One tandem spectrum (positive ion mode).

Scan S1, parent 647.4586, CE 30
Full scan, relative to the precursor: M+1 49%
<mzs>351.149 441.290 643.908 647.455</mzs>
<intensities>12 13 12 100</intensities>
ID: Tentatively Irgafos 168, CC(C)(C)c1ccc(OP(Oc2ccc(C(C)(C)C)cc2C(C)(C)C)Oc2ccc(C(C)(C)C)cc2C(C)(C)C)c(C(C)(C)C)c1 (C42H63O3P, [M+H]+). RT = 24.4 min

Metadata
Source: Caenorhabditis elegans
Instrument: Thermo Orbitrap ID-X Tribrid
Genotype: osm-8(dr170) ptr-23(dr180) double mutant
Method: positive mode lipidomics, C18
Time: day 1 adult
Medium: NGM plates with OP50, 51 mM NaCl
Material: whole worms (day 1 adults)
Run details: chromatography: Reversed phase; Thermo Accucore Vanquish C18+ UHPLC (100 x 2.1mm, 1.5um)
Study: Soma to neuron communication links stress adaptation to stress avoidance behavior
